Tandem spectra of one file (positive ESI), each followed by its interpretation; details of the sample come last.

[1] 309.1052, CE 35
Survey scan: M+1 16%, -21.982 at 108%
strong (>30%): 59.0488 [C3H7O+] 196.0574 [C7H11NNaO4+] 309.1047 [C12H18N2NaO6+ (precursor)]
medium (5-30%): 79.0082 102.1144 257.1202 278.3108 280.8945
ID: Ion formula probably C12H18N2NaO6+. Another ion of the same compound would help confirm this. Estimated probability 0.69. RT = 4.0 min

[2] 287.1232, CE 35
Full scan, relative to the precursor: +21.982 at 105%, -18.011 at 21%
strong (>30%): 128.0701 [C6H10NO2+]
weak (<5%): 120.8882 121.9447 124.1320 198.1170 231.2417
ID: Ion formula probably C12H19N2O6+. Estimated probability 0.71. RT = 4.0 min

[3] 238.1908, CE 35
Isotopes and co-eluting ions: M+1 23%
strong (>30%): 68.9774 82.0647 [C5H8N+] 114.0909 [C6H12NO+] 164.0066 238.1904 [C13H24N3O+ (precursor)]
medium (5-30%): 135.1500
ID: Tentatively N-cyclohexyl-N'-(2-(4-morpholinyl)ethyl)carbodiimide, C(=NCCN1CCOCC1)=NC1CCCCC1 (C13H23N3O, [M+H]+). Estimated probability 0.69. RT = 4.1 min.
Chance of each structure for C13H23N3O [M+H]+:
- N-cyclohexyl-N'-(2-(4-morpholinyl)ethyl)carbodiimide, C(=NCCN1CCOCC1)=NC1CCCCC1 (69%)
- not listed (31%)

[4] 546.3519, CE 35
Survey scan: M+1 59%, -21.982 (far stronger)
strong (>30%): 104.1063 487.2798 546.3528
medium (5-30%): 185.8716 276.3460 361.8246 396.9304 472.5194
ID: Ion formula probably C26H54NNaO7P+. RT = 4.1 min

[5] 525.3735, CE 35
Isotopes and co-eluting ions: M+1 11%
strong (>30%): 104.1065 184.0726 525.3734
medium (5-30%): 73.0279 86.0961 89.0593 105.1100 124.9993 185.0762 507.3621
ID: The ion is C26H55NO7P+. Class: Glycerophospholipids. The selected precursor is its M+1 isotope peak. Estimated probability 0.98. RT = 4.1 min

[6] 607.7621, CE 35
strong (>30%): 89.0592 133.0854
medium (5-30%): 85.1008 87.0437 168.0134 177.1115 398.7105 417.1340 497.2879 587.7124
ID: No formula scored well. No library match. The spectrum may be mixed. RT = 4.1 min

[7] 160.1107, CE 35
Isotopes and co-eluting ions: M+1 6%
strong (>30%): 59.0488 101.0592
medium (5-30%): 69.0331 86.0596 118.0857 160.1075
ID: No formula scored well. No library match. RT = 4.2 min

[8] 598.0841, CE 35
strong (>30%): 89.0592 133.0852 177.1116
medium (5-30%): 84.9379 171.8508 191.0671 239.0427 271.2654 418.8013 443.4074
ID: No formula scored well. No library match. The spectrum may be mixed. RT = 4.3 min

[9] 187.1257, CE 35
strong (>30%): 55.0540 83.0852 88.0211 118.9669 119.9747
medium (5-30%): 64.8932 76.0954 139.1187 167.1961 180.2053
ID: The ion is C9H19N2S+. A better scan would help confirm this. Some main peaks are unassigned, so the spectrum may be mixed. RT = 4.3 min

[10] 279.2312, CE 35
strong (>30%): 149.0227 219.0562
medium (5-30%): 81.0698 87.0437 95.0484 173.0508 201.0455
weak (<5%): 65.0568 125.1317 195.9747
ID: The ion is C18H31O2+. A better scan would help confirm this. Some main peaks are unassigned, so the spectrum may be mixed. The spectrum may be mixed. RT = 4.4 min

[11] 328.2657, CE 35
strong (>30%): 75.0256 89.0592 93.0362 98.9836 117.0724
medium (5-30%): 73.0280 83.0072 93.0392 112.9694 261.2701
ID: No formula scored well. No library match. The spectrum may be mixed. RT = 4.4 min

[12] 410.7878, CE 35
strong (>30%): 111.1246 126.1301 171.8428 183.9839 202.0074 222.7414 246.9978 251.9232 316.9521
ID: Likely inorganic or metal-containing ion. A better scan would help confirm this. Estimated probability 0.78. RT = 4.5 min

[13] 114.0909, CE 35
strong (>30%): 114.0909 [C6H12NO+ (precursor)]
medium (5-30%): 55.0288 55.0539 [C4H7+ loss of C2H5NO] 72.0804 [C4H10N+ loss of C2H2O] 86.0599 [C4H8NO+ loss of C2H4] 96.0804 [C6H10N+ loss of H2O] 97.0755
ID: C6H12NO+; most likely C6H11NO as [M+H]+. No structure assigned. Estimated probability 0.84. The spectrum may be mixed. RT = 4.6 min.
Chance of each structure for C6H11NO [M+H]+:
- N-acetylpyrrolidine, CC(=O)N1CCCC1 (12%)
- not listed (88%)

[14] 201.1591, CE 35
strong (>30%): 72.0805 [C4H10N+] 155.1537 [C9H19N2+ loss of CH2O2] 156.1012 [C8H14NO2+ loss of C2H7N] 201.1592 [C10H21N2O2+ (precursor)]
medium (5-30%): 67.8795 120.9585 168.1492 184.0968 186.9157 188.9526
ID: The ion is C10H21N2O2+. A better scan would help confirm this. Estimated probability 0.96. RT = 4.6 min

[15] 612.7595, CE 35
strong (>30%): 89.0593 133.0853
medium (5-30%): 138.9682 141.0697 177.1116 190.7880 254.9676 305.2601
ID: No formula scored well. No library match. RT = 4.6 min

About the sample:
Source: Homo sapiens
Mass spectrometer: Obitrap ID-X Tribrid
Sample metadata: decomposition stage: Fresh; time: 2-10 days (fresh, pre-placement); clinical group: deceased body donor; method: HILIC, positive ESI, metabolomics; material: tibial bone
Project: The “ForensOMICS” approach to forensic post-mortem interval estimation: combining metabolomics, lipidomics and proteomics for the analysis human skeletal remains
